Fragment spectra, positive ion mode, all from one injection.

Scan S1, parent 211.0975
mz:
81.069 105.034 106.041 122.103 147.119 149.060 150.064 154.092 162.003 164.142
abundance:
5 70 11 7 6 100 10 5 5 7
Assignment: Likely 2-(2-Hydroxyethoxy)ethyl benzoate, O=C(OCCOCCO)c1ccccc1 (C11H14O4, [M+H]+). Likely class: Benzene and substituted derivatives. This scan alone may not settle the call. Estimated probability 0.77. Elutes at 4.3 min.
Chance of each structure for C11H14O4 [M+H]+: 2-(2-Hydroxyethoxy)ethyl benzoate, O=C(OCCOCCO)c1ccccc1 (77%); none of these (23%)
Peak assignments: 149.060: C9H9O2+ (*CCOC(=O)c1ccccc1); 106.041: C7H6O+•; 105.034: C7H5O+ benzoyl; 81.069: C6H9+

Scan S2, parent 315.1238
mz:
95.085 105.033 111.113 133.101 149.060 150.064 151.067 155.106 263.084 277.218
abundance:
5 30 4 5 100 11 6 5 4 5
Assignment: Likely Diethylene glycol dibenzoate, O=C(OCCOCCOC(=O)c1ccccc1)c1ccccc1 (C18H18O5, [M+H]+). Estimated probability 0.79. Elutes at 4.3 min.
Chance of each structure for C18H18O5 [M+H]+: Diethylene glycol dibenzoate, O=C(OCCOCCOC(=O)c1ccccc1)c1ccccc1 (79%); none of these (21%)
Peak assignments: 149.060: C9H9O2+ (*CCOC(=O)c1ccccc1); 133.101: C10H13+; 105.033: C7H5O+ benzoyl; 95.085: C7H11+

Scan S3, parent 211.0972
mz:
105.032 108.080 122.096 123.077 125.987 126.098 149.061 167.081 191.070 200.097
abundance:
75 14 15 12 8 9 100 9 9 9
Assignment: C11H15O4+; most likely C11H14O4 as [M+H]+. No structure assigned. Elutes at 4.3 min.

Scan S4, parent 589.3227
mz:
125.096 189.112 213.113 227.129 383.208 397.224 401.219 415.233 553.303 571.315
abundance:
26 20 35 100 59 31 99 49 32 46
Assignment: Tentative composition C29H49O12+. Elutes at 4.3 min.
Peak assignments: 553.303: C29H45O10+; 415.233: C21H35O8+; 401.219: C20H33O8+; 383.208: C20H31O7+; 227.129: C12H19O4+; 213.113: C11H17O4+; 189.112: C9H17O4+; 125.096: C8H13O+

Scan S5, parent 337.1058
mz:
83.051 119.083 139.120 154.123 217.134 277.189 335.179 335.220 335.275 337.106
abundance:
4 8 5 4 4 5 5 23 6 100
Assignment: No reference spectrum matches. Formula: undetermined. Low-mass fragments fit 154.123 C9H16NO+. Elutes at 4.3 min.

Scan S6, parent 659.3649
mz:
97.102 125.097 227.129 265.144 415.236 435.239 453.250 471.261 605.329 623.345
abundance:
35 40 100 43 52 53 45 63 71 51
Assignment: Tentative composition C33H55O13+. This scan alone may not settle the call. Estimated probability 0.70. Elutes at 4.3 min.
Peak assignments: 623.345: C33H51O11+; 471.261: C24H39O9+; 453.250: C24H37O8+; 435.239: C24H35O7+; 265.144: C15H21O4+; 227.129: C12H19O4+; 125.097: C8H13O+; 97.102: C7H13+

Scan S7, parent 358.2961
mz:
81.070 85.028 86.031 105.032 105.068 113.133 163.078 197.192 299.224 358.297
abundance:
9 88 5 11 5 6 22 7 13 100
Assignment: Tentative composition C20H40NO4+. Likely class: Fatty Acyls. Estimated probability 0.80. Elutes at 4.3 min.
Peak assignments: 358.297: C20H40NO4+ (precursor); 113.133: C8H17+; 85.028: C4H5O2+; 81.070: C6H9+

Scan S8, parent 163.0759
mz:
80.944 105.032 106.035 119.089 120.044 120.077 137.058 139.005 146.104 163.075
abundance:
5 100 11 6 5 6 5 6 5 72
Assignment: Tentative composition C10H11O2+. Possibly formed in the source. Elutes at 4.3 min.

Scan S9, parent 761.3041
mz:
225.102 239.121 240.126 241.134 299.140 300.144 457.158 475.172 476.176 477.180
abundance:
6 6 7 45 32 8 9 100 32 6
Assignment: Tentative composition C39H45N4O12+. Estimated probability 0.61. Elutes at 4.3 min.
Chance of each structure for C39H44N4O12 [M+H]+: Bilirubin glucuronide, C=CC1=C(C)C(=Cc2[nH]c(Cc3[nH]c(C=C4NC(=O)C(C)=C4C=C)c(C)c3CCC(=O)O)c(CCC(=O)OC3OC(C(=O)O)C(O)C(O)C3O)c2C)NC1=O (16%); C=CC1=C(C)C(=Cc2[nH]c(Cc3c(CCC(=O)O)c(C)c(C=C4NC(=O)C(C)=C4C=C)n3C3OC(C(=O)O)C(O)C(O)C3O)c(CCC(=O)O)c2C)NC1=O (in silico) (6%); mono(glucosyluronic acid)bilirubin, C=CC1=C(C)C(=Cc2[nH]c(Cc3[nH]c(C=C4NC(=O)C(C)=C4C=C)c(C)c3CCC(=O)OC3OC(C(=O)O)C(O)C(O)C3O)c(CCC(=O)O)c2C)NC1=O (5%); C=CC1=C(C)C(=Cc2[nH]c(Cc3[nH]c(C=C4NC(=O)C(C)=C4C=C)c(C)c3CCC(=O)O)c(CCC(=O)OC3C(O)C(O)OC(C(=O)O)C3O)c2C)NC1=O (3%); none of these (70%)
Peak assignments: 475.172: C23H27N2O9+; 299.140: C17H19N2O3+; 241.134: C15H17N2O+; 225.102: C14H13N2O+

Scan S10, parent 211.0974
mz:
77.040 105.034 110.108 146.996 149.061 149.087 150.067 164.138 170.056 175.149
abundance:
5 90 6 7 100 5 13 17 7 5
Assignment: Likely 2-(2-Hydroxyethoxy)ethyl benzoate, O=C(OCCOCCO)c1ccccc1 (C11H14O4, [M+H]+). Likely class: Benzene and substituted derivatives. This scan alone may not settle the call. Estimated probability 0.77. Elutes at 4.4 min.
Chance of each structure for C11H14O4 [M+H]+: 2-(2-Hydroxyethoxy)ethyl benzoate, O=C(OCCOCCO)c1ccccc1 (77%); none of these (23%)
Peak assignments: 150.067: C9H10O2+•; 149.061: C9H9O2+ (*CCOC(=O)c1ccccc1); 105.034: C7H5O+ benzoyl

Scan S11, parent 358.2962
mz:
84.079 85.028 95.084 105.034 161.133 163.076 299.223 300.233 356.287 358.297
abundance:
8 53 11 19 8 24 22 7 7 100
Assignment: Tentative composition C20H40NO4+. Estimated probability 0.80. Elutes at 4.4 min.
Peak assignments: 358.297: C20H40NO4+ (precursor); 299.223: C17H31O4+; 163.076: C10H11O2+; 161.133: C12H17+; 105.034: C7H5O+; 85.028: C4H5O2+

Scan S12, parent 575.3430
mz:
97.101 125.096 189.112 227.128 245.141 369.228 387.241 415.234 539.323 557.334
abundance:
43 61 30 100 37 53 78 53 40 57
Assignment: Tentative composition C29H51O11+. Elutes at 4.4 min.
Peak assignments: 557.334: C29H49O10+; 539.323: C29H47O9+; 415.234: C21H35O8+; 369.228: C20H33O6+; 227.128: C12H19O4+; 189.112: C9H17O4+; 125.096: C8H13O+; 97.101: C7H13+

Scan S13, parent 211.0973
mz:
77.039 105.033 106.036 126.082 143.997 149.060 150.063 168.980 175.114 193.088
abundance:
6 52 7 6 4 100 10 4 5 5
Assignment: Likely 2-(2-Hydroxyethoxy)ethyl benzoate, O=C(OCCOCCO)c1ccccc1 (C11H14O4, [M+H]+). Likely class: Benzene and substituted derivatives. This scan alone may not settle the call. Estimated probability 0.77. Elutes at 4.4 min.
Chance of each structure for C11H14O4 [M+H]+: 2-(2-Hydroxyethoxy)ethyl benzoate, O=C(OCCOCCO)c1ccccc1 (77%); none of these (23%)
Peak assignments: 149.060: C9H9O2+ (*CCOC(=O)c1ccccc1); 105.033: C7H5O+ benzoyl; 77.039: C6H5+ phenyl

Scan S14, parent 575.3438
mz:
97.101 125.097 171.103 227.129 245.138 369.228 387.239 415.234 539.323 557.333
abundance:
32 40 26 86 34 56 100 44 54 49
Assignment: Tentative composition C29H51O11+. Elutes at 4.4 min.
Peak assignments: 557.333: C29H49O10+; 539.323: C29H47O9+; 415.234: C21H35O8+; 387.239: C20H35O7+; 369.228: C20H33O6+; 245.138: C12H21O5+; 227.129: C12H19O4+; 171.103: C9H15O3+; 125.097: C8H13O+; 97.101: C7H13+

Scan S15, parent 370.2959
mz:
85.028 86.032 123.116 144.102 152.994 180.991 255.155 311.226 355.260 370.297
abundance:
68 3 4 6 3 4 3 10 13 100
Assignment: Ion formula C21H40NO4+; adduct and structure open. This scan alone may not settle the call. Estimated probability 0.97. Elutes at 4.4 min.
Peak assignments: 144.102: C7H14NO2+; 123.116: C9H15+; 85.028: C4H5O2+

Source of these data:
Source: Homo sapiens
MS platform: maXis
Material: stool
Treatment: antibiotic use: <6 months
Clinical group: rotavirus vaccine non-responder
Extract: 90% ethanol
Cesarean delivery: No
Project: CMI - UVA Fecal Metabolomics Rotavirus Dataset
